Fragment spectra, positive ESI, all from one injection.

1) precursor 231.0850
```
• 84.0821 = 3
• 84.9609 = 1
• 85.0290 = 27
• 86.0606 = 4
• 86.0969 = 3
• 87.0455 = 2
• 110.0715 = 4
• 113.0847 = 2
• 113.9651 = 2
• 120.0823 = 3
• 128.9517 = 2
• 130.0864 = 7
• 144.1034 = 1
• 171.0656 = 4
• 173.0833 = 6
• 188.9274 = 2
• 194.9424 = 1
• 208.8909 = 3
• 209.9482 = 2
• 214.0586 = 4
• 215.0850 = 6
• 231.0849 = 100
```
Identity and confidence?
Best ion formula, uncertain: C9H12N4NaO2+. Another ion of the same compound would help confirm this. Retention time: 0.5 min.
Peak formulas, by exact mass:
- 231.0849 precursor
- 214.0586 C9H9N3NaO2+
- 171.0656 C7H8N4Na+
- 120.0823 C8H10N+
- 110.0715 C5H8N3+
- 87.0455 C4H7O2+
- 86.0606 C4H8NO+
- 85.0290 C4H5O2+
- 84.0821 C5H10N+

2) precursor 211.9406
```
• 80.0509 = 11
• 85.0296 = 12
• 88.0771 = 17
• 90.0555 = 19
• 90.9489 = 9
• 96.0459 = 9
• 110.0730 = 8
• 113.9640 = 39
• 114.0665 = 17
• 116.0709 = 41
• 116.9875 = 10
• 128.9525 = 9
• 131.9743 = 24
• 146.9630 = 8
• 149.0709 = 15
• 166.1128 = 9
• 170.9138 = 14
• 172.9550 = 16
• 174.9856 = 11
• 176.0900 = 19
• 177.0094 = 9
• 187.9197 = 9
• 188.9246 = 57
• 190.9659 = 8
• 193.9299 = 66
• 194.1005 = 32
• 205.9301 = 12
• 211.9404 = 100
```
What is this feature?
Likely iron adduct ion: FeC3H7NO4Cl+. A better scan would help confirm this. Retention time: 0.5 min.

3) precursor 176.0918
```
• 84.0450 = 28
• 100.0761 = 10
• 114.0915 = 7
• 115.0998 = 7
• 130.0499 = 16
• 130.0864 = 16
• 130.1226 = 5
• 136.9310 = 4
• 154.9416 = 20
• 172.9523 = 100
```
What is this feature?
The ion is C7H14NO4+. Some main peaks are unassigned, so the spectrum may be mixed. Retention time: 0.5 min.

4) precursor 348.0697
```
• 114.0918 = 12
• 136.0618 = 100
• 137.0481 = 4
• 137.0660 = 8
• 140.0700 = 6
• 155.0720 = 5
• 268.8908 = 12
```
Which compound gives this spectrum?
[M+H]+ of C10H14N5O7P; best candidate, uncertain: adenosine 5'-monophosphate, Nc1ncnc2c1ncn2C1OC(COP(=O)(O)O)C(O)C1O. Class: Purine nucleotides. Retention time: 0.5 min.
Peak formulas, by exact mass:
- 114.0918 C6H12NO+
Candidates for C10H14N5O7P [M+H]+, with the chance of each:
- adenosine 5'-monophosphate, Nc1ncnc2c1ncn2C1OC(COP(=O)(O)O)C(O)C1O 0.60
- 7-(5-O-phosphono-ribofuranosyl)-7H-purin-2-amine, N=c1nc2ncn(C3OC(COP(=O)(O)O)C(O)C3O)c2c[nH]1 0.05
- Alpha-adenosine monophosphate, Nc1ncnc2ncn(C3OC(COP(=O)(O)O)C(O)C3O)c12 0.04
- 2'-Adenylic acid, Nc1ncnc2c1ncn2C1OC(CO)C(O)C1OP(=O)(O)O 0.03
- none of these 0.28

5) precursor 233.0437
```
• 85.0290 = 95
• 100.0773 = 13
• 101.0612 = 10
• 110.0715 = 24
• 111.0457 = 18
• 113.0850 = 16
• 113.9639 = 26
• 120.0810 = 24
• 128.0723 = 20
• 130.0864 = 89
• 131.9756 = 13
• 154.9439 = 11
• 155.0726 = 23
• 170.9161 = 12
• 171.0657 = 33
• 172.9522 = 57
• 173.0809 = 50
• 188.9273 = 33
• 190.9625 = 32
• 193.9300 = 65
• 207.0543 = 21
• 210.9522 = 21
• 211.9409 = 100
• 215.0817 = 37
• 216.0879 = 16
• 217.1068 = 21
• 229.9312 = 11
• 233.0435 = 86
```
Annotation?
Likely inorganic or metal-containing ion. A better scan would help confirm this. Retention time: 0.5 min.

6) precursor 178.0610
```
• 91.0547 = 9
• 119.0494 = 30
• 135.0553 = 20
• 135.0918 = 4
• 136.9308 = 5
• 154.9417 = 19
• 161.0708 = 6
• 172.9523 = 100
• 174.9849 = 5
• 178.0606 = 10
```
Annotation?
The ion is C8H8N3O2+. Some main peaks are unassigned, so the spectrum may be mixed. Retention time: 0.5 min.

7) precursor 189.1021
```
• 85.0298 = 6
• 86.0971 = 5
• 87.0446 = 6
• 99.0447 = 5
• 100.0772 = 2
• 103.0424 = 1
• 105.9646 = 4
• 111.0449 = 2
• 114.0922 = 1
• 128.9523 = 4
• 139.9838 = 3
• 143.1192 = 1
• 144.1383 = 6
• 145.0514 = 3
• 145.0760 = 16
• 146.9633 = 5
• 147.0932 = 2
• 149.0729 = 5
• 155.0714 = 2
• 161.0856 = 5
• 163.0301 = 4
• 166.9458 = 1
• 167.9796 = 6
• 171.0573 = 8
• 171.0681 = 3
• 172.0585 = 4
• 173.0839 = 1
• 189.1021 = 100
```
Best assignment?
C11H13N2O+; most likely C11H12N2O as [M+H]+. No structure assigned. Retention time: 0.6 min.

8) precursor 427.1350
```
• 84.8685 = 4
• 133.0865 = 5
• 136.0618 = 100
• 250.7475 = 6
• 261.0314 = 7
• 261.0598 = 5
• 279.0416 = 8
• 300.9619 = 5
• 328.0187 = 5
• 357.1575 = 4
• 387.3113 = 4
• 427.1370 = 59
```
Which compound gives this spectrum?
Best ion formula, uncertain: C18H28KO9+. Another ion of the same compound would help confirm this. Some main peaks are unassigned, so the spectrum may be mixed. Retention time: 0.6 min.

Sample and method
Source: Homo sapiens
MS platform: Q Exactive
Study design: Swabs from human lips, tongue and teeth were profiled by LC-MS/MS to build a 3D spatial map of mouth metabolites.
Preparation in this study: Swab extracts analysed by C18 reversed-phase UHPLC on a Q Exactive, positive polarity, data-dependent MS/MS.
Method: C18 RP-UHPLC, Q Exactive, positive mode
Material: mouth swab
Data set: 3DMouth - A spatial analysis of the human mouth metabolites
Keywords: Human, Swab, Mouth, Teeth
MassIVE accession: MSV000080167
